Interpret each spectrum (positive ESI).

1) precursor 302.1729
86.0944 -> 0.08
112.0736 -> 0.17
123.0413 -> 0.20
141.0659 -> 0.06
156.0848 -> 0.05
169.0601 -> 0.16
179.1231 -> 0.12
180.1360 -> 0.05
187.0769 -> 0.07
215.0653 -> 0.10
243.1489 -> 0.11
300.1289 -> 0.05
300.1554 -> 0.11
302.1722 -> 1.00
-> Fragment formulas: 180.1360 C9H19NNaO+, 123.0413 C5H8NaO2+, 112.0736 C4H11NNaO+. Best ion formula, uncertain: C16H25NNaO3+. RT 257 s.

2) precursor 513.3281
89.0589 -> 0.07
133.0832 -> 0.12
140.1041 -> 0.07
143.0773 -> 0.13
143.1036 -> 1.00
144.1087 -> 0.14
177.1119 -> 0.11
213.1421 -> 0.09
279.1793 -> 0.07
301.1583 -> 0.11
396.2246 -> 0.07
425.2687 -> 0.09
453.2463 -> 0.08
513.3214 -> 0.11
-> Best ion formula, uncertain: C24H49O11+. A better scan would help confirm this. Some main peaks are unassigned, so the spectrum may be mixed. RT 258 s.

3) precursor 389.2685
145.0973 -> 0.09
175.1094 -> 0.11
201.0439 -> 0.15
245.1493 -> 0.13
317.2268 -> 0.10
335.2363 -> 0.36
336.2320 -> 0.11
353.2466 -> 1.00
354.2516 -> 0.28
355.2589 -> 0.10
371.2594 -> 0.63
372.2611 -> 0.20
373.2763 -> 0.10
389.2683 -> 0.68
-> Mass differences fit 2 H2O to 353.2466, 3 H2O to 335.2363. Ion formula C24H37O4+; adduct and structure open. Likely class: Steroids and steroid derivatives. A better scan would help confirm this. RT 259 s.
Structure candidates, most likely first: 3,12-Diketocholanic acid, CC(CCC(=O)O)C1CCC2C3CCC4CC(=O)CCC4(C)C3CC(=O)C12C as [M+H]+ 0.06 | 7-Ketodeoxycholic acid, CC(CCC(=O)O)C1CCC2C3C(=O)CC4CC(O)CCC4(C)C3CC(O)C12C as [M+H-H2O]+ 0.04 | not listed 0.90

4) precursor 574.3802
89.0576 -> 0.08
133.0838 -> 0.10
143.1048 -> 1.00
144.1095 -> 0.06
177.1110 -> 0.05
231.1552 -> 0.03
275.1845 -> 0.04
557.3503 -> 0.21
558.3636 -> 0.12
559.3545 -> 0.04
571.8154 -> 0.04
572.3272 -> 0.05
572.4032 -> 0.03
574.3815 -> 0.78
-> Mass differences fit NH3 to 557.3503. Ion formula C26H56NO12+; adduct and structure open. A better scan would help confirm this. Some main peaks are unassigned, so the spectrum may be mixed. RT 259 s.

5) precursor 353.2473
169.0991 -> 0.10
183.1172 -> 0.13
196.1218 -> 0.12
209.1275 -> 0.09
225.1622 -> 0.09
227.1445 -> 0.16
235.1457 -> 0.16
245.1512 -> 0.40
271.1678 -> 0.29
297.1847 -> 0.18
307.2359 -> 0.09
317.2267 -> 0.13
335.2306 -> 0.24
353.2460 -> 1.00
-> Mass differences fit 2 H2O to 317.2267, C4H8 to 297.1847. Best ion formula, uncertain: C24H33O2+. A better scan would help confirm this. RT 259 s.

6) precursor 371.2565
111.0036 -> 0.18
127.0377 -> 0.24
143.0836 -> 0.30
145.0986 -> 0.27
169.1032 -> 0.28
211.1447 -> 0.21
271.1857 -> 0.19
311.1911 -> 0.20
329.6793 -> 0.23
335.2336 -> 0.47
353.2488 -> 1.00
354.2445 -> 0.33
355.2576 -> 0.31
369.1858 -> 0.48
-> Mass differences fit 2 H2O to 335.2336. Formula: undetermined. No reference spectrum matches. RT 260 s.

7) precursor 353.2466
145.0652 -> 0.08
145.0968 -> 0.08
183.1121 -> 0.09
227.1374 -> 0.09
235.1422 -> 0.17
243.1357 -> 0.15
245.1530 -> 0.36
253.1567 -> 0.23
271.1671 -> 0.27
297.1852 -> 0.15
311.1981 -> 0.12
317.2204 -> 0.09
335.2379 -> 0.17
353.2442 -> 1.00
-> Mass differences fit C3H6 to 311.1981. Best ion formula, uncertain: C24H33O2+. Possibly formed in the source. RT 261 s.

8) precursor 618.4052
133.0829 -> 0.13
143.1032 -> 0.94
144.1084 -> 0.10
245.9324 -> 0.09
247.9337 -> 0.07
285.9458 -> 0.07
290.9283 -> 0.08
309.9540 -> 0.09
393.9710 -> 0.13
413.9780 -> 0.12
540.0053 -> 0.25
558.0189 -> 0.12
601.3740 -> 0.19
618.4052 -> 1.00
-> Ion formula C28H60NO13+; adduct and structure open. A better scan would help confirm this. Some main peaks are unassigned, so the spectrum may be mixed. RT 261 s.

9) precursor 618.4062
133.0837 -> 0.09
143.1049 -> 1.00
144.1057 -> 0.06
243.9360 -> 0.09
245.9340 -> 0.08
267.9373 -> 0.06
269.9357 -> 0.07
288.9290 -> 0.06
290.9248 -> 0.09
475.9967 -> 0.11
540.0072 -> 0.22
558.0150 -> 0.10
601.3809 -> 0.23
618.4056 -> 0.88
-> Mass differences fit NH3 to 601.3809. Ion formula C28H60NO13+; adduct and structure open. A better scan would help confirm this. Some main peaks are unassigned, so the spectrum may be mixed. RT 262 s.

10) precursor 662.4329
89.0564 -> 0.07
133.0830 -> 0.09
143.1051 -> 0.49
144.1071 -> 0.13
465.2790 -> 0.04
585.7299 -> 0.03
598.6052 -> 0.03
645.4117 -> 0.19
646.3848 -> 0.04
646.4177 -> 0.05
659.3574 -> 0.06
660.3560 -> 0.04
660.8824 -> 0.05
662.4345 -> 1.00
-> Ion formula C30H64NO14+; adduct and structure open. A better scan would help confirm this. RT 263 s.

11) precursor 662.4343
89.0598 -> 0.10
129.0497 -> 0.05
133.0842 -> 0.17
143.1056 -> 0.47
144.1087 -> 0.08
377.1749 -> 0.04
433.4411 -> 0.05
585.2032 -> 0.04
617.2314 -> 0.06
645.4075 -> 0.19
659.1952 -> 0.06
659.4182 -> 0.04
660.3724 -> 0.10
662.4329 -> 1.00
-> Mass differences fit NH3 to 645.4075. Tentatively CCCCCC(=O)OCCOCCOCCOCCOCCOCCOCCOCCOCCOCCOCCOCCO (C30H60O14, [M+NH4]+). A better scan would help confirm this. RT 264 s.
Structure candidates for C30H60O14 [M+NH4]+, most likely first: CCCCCC(=O)OCCOCCOCCOCCOCCOCCOCCOCCOCCOCCOCCOCCO 0.57 | not listed 0.43

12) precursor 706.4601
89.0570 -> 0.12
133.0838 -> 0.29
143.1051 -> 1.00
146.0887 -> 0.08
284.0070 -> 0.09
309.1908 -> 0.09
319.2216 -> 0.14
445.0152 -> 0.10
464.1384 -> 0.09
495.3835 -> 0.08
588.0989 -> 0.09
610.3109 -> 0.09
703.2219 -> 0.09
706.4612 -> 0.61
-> Best ion formula, uncertain: C32H68NO15+. A better scan would help confirm this. Some main peaks are unassigned, so the spectrum may be mixed. RT 264 s.

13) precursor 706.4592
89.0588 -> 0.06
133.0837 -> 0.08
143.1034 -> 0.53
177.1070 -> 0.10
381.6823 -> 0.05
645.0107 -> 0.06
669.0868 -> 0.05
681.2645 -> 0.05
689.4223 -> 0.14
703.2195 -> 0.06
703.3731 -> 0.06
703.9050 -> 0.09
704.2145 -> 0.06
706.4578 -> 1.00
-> Best ion formula, uncertain: C32H68NO15+. A better scan would help confirm this. RT 265 s.

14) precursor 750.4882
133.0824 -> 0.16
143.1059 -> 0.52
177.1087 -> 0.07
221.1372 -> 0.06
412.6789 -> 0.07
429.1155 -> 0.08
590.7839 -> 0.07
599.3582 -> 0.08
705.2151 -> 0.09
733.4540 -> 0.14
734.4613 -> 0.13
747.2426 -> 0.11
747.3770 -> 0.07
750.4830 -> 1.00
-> Best ion formula, uncertain: C34H72NO16+. A better scan would help confirm this. RT 267 s.

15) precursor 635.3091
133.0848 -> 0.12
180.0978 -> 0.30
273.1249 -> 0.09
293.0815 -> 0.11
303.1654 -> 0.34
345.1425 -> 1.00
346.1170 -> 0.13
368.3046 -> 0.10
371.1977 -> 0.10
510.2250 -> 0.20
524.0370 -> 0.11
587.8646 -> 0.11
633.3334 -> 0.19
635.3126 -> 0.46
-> Likely formula C34H42N4O8 ([M+H]+, ion C34H43N4O8+). A better scan would help confirm this. RT 269 s.

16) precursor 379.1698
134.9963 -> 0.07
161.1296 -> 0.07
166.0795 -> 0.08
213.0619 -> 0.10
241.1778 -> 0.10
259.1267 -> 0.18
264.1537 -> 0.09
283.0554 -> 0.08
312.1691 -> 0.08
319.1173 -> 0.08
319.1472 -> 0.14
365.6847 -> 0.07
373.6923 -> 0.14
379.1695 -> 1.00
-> Mass differences fit C2H4O2 to 319.1472. Best ion formula, uncertain: C18H28NaO7+. A better scan would help confirm this. RT 270 s.

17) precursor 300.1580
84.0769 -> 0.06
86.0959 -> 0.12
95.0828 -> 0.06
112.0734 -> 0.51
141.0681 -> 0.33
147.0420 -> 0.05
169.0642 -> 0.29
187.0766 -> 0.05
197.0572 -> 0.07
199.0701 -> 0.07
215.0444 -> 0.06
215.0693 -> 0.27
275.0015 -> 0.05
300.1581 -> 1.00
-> Ion formula C18H22NO3+; adduct and structure open. A better scan would help confirm this. RT 270 s.

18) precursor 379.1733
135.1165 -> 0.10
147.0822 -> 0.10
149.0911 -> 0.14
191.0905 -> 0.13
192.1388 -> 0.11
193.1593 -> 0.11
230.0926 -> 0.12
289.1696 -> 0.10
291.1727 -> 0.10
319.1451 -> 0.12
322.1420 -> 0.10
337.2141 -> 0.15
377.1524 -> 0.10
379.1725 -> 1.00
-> Best ion formula, uncertain: C18H28NaO7+. A better scan would help confirm this. RT 270 s.

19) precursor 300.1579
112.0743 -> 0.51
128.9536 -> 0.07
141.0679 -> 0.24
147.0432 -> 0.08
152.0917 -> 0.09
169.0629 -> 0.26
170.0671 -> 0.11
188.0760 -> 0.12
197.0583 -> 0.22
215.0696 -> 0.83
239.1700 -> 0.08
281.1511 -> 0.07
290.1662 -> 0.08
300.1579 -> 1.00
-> Ion formula C18H22NO3+; adduct and structure open. A better scan would help confirm this. RT 271 s.

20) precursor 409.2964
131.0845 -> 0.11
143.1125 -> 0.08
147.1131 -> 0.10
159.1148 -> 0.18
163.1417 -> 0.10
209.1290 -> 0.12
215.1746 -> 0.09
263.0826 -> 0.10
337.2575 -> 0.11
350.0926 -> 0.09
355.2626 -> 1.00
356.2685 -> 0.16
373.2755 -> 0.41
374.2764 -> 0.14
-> Mass differences fit 2 H2O to 373.2755, 3 H2O to 355.2626. Fragments: 355.2626 C24H35O2+, 131.0845 C10H11+. Ion formula C24H41O5+; adduct and structure open. RT 271 s.

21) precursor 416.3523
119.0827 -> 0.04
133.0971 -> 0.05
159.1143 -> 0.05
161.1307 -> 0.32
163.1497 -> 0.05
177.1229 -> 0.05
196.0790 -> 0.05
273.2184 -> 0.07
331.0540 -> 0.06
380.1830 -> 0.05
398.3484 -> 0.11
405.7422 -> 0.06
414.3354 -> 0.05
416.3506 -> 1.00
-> Best ion formula, uncertain: C27H46NO2+. A better scan would help confirm this. RT 273 s.

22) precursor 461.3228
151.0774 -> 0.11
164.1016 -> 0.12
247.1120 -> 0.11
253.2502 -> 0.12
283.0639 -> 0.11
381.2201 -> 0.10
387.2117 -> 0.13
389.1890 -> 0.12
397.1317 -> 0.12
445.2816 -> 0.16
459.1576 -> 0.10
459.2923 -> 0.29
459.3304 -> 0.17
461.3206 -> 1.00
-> Best ion formula, uncertain: C26H46NaO5+. Another ion of the same compound would help confirm this. RT 273 s.

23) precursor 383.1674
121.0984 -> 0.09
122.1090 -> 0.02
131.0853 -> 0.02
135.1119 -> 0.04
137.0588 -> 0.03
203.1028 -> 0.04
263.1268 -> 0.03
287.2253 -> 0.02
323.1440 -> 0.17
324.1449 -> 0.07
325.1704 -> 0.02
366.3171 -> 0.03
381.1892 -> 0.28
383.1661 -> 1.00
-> Mass differences fit C6H12O6 to 203.1028. Best ion formula, uncertain: C17H28NaO8+. RT 275 s.

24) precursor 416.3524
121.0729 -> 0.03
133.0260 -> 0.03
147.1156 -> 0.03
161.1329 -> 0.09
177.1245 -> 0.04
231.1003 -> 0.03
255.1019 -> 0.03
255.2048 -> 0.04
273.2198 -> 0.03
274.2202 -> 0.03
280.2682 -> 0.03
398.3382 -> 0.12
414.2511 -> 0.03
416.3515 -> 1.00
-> Fragment formulas: 273.2198 C19H29O+, 161.1329 C12H17+, 147.1156 C11H15+. Ion formula C27H46NO2+; adduct and structure open. RT 276 s.

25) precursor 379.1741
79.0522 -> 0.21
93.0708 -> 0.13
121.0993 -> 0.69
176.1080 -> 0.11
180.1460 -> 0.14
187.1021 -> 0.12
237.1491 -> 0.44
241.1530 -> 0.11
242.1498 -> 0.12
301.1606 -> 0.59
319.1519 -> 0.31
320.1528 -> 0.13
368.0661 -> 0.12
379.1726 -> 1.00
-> Mass differences fit C2H4O2 to 319.1519. Best ion formula, uncertain: C20H27O7+. A better scan would help confirm this. Some main peaks are unassigned, so the spectrum may be mixed. RT 276 s.

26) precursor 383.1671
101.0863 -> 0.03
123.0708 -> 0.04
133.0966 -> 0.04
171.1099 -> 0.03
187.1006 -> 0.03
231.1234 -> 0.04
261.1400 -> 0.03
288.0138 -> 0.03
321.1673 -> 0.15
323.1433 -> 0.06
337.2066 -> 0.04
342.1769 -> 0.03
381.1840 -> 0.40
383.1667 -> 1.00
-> Best ion formula, uncertain: C17H28NaO8+. A better scan would help confirm this. RT 277 s.

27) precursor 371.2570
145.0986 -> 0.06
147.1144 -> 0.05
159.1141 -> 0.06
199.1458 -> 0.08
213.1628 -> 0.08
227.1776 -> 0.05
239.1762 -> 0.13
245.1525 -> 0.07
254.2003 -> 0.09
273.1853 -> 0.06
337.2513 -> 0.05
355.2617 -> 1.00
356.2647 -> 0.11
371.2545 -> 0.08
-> Main product ions: 273.1853 C18H25O2+, 245.1525 C16H21O2+, 227.1776 C17H23+, 213.1628 C16H21+. Ion formula C24H35O3+; adduct and structure open. RT 277 s.

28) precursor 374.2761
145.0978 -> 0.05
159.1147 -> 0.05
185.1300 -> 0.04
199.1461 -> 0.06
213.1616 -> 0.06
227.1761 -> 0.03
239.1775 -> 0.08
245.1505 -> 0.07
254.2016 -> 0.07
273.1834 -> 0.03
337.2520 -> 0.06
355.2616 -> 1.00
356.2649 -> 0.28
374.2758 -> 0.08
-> Best ion formula, uncertain: C24H37O3+. What was isolated is the M+1 isotope of that ion. RT 277 s.

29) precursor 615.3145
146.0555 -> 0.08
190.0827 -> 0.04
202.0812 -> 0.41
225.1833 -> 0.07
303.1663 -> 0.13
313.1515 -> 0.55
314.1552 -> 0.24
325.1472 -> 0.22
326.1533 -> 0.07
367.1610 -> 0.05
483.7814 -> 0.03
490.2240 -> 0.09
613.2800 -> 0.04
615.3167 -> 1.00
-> Fragment formulas: 490.2240 C29H32NO6+, 325.1472 C12H22N4NaO5+, 202.0812 C7H12N3O4+, 146.0555 C4H8N3O3+. Tentatively Urobilinogen, CCC1=C(C)C(Cc2[nH]c(Cc3[nH]c(CC4NC(=O)C(C)=C4CC)c(C)c3CCC(=O)O)c(CCC(=O)O)c2C)NC1=O (C33H44N4O6, [M+Na]+). RT 281 s.
Structure candidates for C33H44N4O6 [M+Na]+, most likely first: Urobilinogen, CCC1=C(C)C(Cc2[nH]c(Cc3[nH]c(CC4NC(=O)C(C)=C4CC)c(C)c3CCC(=O)O)c(CCC(=O)O)c2C)NC1=O 0.51 | CCC1=C(C)C(Cc2[nH]c(Cc3[nH]c(CC4NC(=O)C(CC)=C4C)c(C)c3CCC(=O)O)c(CCC(=O)O)c2C)NC1=O 0.16 | not listed 0.33

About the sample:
Sample origin: Homo sapiens
Mass spectrometer: maXis
Preparation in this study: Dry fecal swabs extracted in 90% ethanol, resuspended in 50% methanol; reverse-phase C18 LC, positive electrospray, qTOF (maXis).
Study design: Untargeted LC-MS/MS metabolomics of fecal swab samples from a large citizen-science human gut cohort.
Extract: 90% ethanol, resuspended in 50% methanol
Material: feces
Clinical group: unhealthy (not otherwise specified)
Project: AmericanGut3K dataset
Keywords: Fecal
MassIVE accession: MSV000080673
